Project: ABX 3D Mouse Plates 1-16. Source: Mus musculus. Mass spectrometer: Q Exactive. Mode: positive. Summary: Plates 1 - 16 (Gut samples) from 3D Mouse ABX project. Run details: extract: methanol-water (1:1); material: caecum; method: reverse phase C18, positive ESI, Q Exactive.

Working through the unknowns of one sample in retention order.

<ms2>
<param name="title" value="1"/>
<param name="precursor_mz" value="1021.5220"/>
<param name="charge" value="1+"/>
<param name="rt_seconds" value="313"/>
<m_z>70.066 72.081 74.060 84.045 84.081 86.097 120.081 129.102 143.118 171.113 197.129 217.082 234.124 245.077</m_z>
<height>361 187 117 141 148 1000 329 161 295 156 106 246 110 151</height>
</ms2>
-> Tentative composition C46H73N10O16+. (p = 0.69).
Assigned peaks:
70.066 C4H8N+
72.081 C4H10N+
74.060 C3H8NO+
84.045 C4H6NO+
84.081 C5H10N+
86.097 C5H12N+
120.081 C8H10N+
143.118 C7H15N2O+
171.113 C8H15N2O2+
197.129 C10H17N2O2+
217.082 C8H13N2O5+
234.124 C12H16N3O2+
245.077 C9H13N2O6+

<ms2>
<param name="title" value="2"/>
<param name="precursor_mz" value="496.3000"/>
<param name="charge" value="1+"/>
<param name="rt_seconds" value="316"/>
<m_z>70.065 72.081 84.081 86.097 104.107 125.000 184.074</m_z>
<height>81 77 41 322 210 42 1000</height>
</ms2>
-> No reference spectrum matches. No confident formula. By mass alone: 104.107 C5H14NO+, 86.097 C5H12N+, 72.081 C4H10N+, 70.065 C4H8N+.

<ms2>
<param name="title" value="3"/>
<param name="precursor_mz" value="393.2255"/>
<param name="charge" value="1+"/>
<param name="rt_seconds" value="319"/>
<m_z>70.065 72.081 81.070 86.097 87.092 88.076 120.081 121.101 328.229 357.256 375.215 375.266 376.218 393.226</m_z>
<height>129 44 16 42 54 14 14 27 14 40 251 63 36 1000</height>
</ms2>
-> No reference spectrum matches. Tentative formulas, best first: C18H29N6O4+, score 0.26. Mass differences fit H2O to 375.215. By mass alone: 121.101 C9H13+, 120.081 C8H10N+, 88.076 C4H10NO+, 87.092 C4H11N2+, 86.097 C5H12N+, 81.070 C6H9+, 72.081 C4H10N+, 70.065 C4H8N+.

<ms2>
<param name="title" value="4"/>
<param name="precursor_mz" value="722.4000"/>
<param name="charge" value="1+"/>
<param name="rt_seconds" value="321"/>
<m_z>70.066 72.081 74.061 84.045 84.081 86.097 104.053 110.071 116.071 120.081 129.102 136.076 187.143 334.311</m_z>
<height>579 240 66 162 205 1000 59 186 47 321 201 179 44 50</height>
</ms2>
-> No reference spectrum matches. No confident formula. By mass alone: 136.076 C8H10NO+, 120.081 C8H10N+, 110.071 C5H8N3+, 86.097 C5H12N+, 84.081 C5H10N+, 84.045 C4H6NO+, 74.061 C3H8NO+, 72.081 C4H10N+, 70.066 C4H8N+.

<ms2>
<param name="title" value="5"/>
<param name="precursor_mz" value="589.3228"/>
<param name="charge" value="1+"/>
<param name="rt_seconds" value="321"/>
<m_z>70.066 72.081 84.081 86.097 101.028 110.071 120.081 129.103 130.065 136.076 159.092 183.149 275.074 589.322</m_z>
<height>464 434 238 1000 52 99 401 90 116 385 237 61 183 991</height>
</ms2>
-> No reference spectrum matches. Tentative formulas, best first: C30H45N4O8+, score 0.11. By mass alone: 159.092 C10H11N2+, 136.076 C8H10NO+, 130.065 C9H8N+, 120.081 C8H10N+, 110.071 C5H8N3+, 86.097 C5H12N+, 84.081 C5H10N+, 72.081 C4H10N+, 70.066 C4H8N+.

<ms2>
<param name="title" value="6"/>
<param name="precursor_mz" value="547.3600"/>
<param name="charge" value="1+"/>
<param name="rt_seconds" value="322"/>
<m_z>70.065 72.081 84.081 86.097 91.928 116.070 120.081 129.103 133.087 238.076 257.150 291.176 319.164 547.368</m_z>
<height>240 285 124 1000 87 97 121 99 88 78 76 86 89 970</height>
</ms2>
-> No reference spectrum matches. No confident formula. By mass alone: 120.081 C8H10N+, 116.070 C5H10NO2+, 86.097 C5H12N+, 84.081 C5H10N+, 72.081 C4H10N+, 70.065 C4H8N+.

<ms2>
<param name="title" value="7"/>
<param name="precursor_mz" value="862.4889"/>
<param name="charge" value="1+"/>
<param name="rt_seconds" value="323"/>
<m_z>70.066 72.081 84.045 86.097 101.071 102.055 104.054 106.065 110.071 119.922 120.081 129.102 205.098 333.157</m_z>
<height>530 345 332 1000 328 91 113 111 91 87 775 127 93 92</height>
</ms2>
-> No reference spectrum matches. No confident formula. By mass alone: 120.081 C8H10N+, 110.071 C5H8N3+, 106.065 C7H8N+, 102.055 C4H8NO2+, 101.071 C4H9N2O+, 86.097 C5H12N+, 84.045 C4H6NO+, 72.081 C4H10N+, 70.066 C4H8N+.

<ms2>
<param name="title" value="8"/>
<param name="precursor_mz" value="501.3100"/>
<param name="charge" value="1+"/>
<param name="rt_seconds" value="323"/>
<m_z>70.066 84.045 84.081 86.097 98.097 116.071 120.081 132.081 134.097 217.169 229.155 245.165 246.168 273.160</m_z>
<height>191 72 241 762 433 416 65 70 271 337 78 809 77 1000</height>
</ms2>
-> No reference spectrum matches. No confident formula. By mass alone: 134.097 C9H12N+, 132.081 C9H10N+, 120.081 C8H10N+, 116.071 C5H10NO2+, 98.097 C6H12N+, 86.097 C5H12N+, 84.081 C5H10N+, 70.066 C4H8N+.

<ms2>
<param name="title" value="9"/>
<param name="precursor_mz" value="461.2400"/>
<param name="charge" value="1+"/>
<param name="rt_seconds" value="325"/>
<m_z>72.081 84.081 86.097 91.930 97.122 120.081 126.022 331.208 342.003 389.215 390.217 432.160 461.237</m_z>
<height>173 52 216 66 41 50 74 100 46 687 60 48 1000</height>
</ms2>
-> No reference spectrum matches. No confident formula. By mass alone: 120.081 C8H10N+, 86.097 C5H12N+, 84.081 C5H10N+, 72.081 C4H10N+.

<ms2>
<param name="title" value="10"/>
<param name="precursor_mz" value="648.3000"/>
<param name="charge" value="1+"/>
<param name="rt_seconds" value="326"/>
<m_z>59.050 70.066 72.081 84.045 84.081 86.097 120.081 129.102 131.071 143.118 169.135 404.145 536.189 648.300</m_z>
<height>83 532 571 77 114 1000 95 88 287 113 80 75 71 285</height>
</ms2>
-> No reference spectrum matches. No confident formula. By mass alone: 143.118 C7H15N2O+, 131.071 C6H11O3+, 120.081 C8H10N+, 86.097 C5H12N+, 84.081 C5H10N+, 84.045 C4H6NO+, 72.081 C4H10N+, 70.066 C4H8N+, 59.050 C3H7O+.

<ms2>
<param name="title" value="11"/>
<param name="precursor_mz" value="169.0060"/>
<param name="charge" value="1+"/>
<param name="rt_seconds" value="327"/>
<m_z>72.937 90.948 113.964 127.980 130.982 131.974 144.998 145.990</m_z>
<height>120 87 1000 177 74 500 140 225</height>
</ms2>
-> Reads as inorganic or metal-containing ion. (p = 0.80)

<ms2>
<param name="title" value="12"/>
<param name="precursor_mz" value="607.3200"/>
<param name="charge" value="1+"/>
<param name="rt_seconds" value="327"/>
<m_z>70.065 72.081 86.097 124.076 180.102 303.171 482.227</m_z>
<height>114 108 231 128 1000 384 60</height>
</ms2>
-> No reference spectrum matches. No confident formula. By mass alone: 124.076 C7H10NO+, 86.097 C5H12N+, 72.081 C4H10N+, 70.065 C4H8N+.

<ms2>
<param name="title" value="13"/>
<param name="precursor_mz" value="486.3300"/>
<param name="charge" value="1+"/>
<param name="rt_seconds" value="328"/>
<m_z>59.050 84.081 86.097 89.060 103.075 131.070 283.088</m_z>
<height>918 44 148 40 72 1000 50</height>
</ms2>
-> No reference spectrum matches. No confident formula. By mass alone: 131.070 C6H11O3+, 103.075 C5H11O2+, 86.097 C5H12N+, 59.050 C3H7O+.

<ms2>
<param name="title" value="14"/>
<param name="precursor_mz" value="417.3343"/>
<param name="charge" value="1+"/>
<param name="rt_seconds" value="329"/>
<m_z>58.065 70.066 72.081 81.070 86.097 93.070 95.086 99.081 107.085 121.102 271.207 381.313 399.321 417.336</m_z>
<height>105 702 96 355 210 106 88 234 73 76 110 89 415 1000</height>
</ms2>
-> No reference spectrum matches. No confident formula. Mass differences fit 2 H2O to 381.313. By mass alone: 121.102 C9H13+, 107.085 C8H11+, 99.081 C6H11O+, 95.086 C7H11+, 93.070 C7H9+, 86.097 C5H12N+, 81.070 C6H9+, 72.081 C4H10N+, 70.066 C4H8N+, 58.065 C3H8N+.

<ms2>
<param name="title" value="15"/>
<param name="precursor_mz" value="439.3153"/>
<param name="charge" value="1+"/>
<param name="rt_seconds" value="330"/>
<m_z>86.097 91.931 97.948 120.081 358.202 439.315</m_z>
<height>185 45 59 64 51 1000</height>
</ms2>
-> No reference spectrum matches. No confident formula. By mass alone: 120.081 C8H10N+, 86.097 C5H12N+.
